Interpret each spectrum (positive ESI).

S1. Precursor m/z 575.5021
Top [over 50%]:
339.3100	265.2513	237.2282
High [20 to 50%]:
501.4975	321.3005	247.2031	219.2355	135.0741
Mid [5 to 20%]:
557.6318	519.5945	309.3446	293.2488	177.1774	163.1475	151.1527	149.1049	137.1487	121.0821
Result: Best ion formula, uncertain: C37H67O4+. Elutes at 1527 s.

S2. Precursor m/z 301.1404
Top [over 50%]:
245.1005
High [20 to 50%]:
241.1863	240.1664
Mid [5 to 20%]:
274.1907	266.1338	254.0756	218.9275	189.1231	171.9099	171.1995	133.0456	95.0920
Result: Best ion formula, uncertain: C16H22NaO4+. This scan alone may not settle the call. Elutes at 1530 s.

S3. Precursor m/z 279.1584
Top [over 50%]:
149.0234 [C8H5O3+]
Mid [5 to 20%]:
262.1808
Low [up to 5%]:
272.7412	255.1659	225.7803	204.0723
Result: Ion C16H23O4+, likely [M+H]+ of C16H22O4; structure open. Confidence 0.82. Elutes at 1531 s.
Structure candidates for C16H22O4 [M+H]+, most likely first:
- Dibutyl phthalate, CCCCOC(=O)c1ccccc1C(=O)OCCCC, p=0.29
- Diisobutyl phthalate, CC(C)COC(=O)c1ccccc1C(=O)OCC(C)C, p=0.08
- Octyl hydrogen phthalate, CCCCCCCCOC(=O)c1ccccc1C(=O)O, p=0.06
- none of these, p=0.57

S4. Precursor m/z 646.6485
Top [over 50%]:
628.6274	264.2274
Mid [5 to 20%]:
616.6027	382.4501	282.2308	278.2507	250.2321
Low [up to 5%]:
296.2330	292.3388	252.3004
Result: Ion formula C43H84NO2+; adduct and structure open. This scan alone may not settle the call. Much of the strong signal is not assigned to this ion. Elutes at 1536 s.

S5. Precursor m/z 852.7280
Top [over 50%]:
577.5184 [C37H69O4+]
High [20 to 50%]:
129.0546 [C6H9O3+]	111.0440 [C6H7O2+]
Mid [5 to 20%]:
669.6346	579.4646	553.4446 [C33H61O6+]	467.3358 [C27H47O6+]	441.3195 [C25H45O6+]	274.9696	239.2371 [C16H31O+]	185.0804 [C9H13O4+]	184.0733 [C9H12O4+•]	135.1164 [C10H15+]	109.1009 [C8H13+]	101.0595 [C5H9O2+]	95.0852 [C7H11+]
Low [up to 5%]:
278.9387	265.2527 [C18H33O+]
Result: Best ion formula, uncertain: C51H98NO8+. Elutes at 1536 s.

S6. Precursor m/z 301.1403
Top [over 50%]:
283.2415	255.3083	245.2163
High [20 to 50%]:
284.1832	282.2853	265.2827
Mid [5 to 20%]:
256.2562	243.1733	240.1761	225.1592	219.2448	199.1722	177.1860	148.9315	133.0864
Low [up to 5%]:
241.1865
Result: Best ion formula, uncertain: C16H22NaO4+. This scan alone may not settle the call. Elutes at 1539 s.

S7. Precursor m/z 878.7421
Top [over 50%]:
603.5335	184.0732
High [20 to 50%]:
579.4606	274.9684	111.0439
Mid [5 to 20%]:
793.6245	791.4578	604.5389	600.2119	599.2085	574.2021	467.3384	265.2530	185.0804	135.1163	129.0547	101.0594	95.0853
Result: By mass alone: 135.1163 C10H15+, 129.0547 C6H9O3+, 111.0439 C6H7O2+, 95.0853 C7H11+. No formula scored well. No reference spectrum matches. Elutes at 1540 s.

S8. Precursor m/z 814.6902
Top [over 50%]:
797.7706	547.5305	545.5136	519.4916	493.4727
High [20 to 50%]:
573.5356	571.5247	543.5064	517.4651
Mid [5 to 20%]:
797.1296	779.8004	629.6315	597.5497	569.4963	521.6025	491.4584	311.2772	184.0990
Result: Best ion formula, uncertain: C51H92NO6+. Elutes at 1547 s.

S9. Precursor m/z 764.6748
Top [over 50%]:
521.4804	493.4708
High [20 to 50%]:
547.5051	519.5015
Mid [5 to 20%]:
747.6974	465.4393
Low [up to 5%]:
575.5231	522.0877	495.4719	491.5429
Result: Ion formula C47H90NO6+; adduct and structure open. This scan alone may not settle the call. Elutes at 1550 s.

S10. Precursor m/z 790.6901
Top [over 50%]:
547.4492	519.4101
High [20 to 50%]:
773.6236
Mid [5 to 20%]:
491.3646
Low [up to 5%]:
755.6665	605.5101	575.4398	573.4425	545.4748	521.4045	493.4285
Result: Ion formula C49H92NO6+; adduct and structure open. This scan alone may not settle the call. Much of the strong signal is not assigned to this ion. Elutes at 1552 s.

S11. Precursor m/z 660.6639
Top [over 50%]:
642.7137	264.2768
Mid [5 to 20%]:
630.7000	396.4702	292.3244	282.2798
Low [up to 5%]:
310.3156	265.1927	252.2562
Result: Best ion formula, uncertain: C44H86NO2+. This scan alone may not settle the call. Much of the strong signal is not assigned to this ion. Elutes at 1556 s.

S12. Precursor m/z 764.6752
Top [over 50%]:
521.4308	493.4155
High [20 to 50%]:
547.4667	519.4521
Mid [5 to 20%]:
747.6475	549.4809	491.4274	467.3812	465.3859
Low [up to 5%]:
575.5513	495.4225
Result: Ion formula C47H90NO6+; adduct and structure open. Elutes at 1558 s.

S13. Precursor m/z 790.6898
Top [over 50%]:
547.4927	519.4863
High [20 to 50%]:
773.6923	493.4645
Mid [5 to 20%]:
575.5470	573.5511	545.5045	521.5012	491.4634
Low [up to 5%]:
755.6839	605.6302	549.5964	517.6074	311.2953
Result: Best ion formula, uncertain: C49H92NO6+. Elutes at 1561 s.

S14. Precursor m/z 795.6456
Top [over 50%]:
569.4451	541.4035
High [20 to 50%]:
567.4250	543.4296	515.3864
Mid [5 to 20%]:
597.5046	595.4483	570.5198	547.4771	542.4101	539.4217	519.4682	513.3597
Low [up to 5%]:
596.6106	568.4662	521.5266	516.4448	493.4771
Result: Best ion formula, uncertain: C49H88NaO6+. This scan alone may not settle the call. Much of the strong signal is not assigned to this ion. Elutes at 1564 s.

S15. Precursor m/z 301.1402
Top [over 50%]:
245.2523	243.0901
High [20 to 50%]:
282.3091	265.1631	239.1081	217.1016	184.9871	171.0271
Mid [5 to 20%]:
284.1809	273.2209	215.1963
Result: Best ion formula, uncertain: C16H22NaO4+. This scan alone may not settle the call. Elutes at 1568 s.

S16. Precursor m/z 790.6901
Top [over 50%]:
547.4818	521.4543 [C33H61O4+]	519.4439
High [20 to 50%]:
773.6810	493.4239 [C31H57O4+]
Mid [5 to 20%]:
755.6334	605.5476 [C39H73O4+]	575.4705	573.4556	549.5011	545.4973	517.4391	495.4558	491.4119
Low [up to 5%]:
773.0155	311.2419	285.2080
Result: Ion formula C49H92NO6+; adduct and structure open. Class: Glycerolipids. Confidence 1.00. Elutes at 1571 s.

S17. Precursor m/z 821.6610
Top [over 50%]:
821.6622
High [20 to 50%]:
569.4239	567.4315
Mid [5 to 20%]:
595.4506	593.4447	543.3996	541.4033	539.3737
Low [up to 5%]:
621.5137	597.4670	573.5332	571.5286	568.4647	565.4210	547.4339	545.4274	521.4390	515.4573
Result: Best ion formula, uncertain: C51H90NaO6+. This scan alone may not settle the call. Elutes at 1577 s.

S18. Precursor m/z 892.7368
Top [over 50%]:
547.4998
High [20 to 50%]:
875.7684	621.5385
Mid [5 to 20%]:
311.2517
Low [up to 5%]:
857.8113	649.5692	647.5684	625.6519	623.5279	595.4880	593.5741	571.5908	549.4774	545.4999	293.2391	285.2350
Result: Ion formula C57H98NO6+; adduct and structure open. This scan alone may not settle the call. Elutes at 1579 s.

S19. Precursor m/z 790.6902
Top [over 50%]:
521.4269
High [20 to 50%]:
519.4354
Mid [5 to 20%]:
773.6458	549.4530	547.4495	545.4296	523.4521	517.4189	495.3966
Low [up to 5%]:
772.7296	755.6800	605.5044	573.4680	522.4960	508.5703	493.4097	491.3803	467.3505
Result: Best ion formula, uncertain: C49H92NO6+. Much of the strong signal is not assigned to this ion. Elutes at 1580 s.

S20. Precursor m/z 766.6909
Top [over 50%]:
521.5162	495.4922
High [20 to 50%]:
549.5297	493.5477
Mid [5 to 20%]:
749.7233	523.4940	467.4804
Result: Ion formula C47H92NO6+; adduct and structure open. This scan alone may not settle the call. Elutes at 1584 s.

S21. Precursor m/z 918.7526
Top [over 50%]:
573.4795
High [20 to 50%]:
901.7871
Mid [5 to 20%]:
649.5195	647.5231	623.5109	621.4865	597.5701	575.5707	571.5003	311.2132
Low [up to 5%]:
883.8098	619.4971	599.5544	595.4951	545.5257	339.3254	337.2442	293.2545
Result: Ion formula C59H100NO6+; adduct and structure open. Elutes at 1585 s.

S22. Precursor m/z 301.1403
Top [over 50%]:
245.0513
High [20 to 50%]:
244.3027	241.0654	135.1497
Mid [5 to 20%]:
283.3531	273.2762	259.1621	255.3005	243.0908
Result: Best ion formula, uncertain: C16H22NaO4+. This scan alone may not settle the call. Elutes at 1585 s.

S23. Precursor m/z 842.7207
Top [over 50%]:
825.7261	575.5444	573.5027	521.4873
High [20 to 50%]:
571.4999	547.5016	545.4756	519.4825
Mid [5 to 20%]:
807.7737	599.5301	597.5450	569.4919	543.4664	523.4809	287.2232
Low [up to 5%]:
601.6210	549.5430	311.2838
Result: Best ion formula, uncertain: C53H96NO6+. Elutes at 1589 s.

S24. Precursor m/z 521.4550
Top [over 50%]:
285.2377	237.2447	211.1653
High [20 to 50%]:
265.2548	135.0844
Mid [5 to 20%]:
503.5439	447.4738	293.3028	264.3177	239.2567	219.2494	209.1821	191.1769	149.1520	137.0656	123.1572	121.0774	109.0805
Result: Ion formula C33H61O4+; adduct and structure open. This scan alone may not settle the call. Much of the strong signal is not assigned to this ion. Elutes at 1590 s.

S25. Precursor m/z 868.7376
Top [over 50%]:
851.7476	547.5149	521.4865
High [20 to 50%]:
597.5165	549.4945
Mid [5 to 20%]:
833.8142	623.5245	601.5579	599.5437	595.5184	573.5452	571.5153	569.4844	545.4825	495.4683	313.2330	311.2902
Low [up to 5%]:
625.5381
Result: Best ion formula, uncertain: C55H98NO6+. Elutes at 1592 s.

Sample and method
Source: Homo sapiens
MS platform: LTQ Orbitrap Velos
Sample: time: 48 h post infection; material: cultured cells (lipid extract); strain: Huh7 cell line; method: positive ion mode lipidomics, LC-MS/MS; treatment: Zika virus infection
Data set: A global lipid map defines a network essential for Zika virus replication
Tags: lipidomics, Zika virus
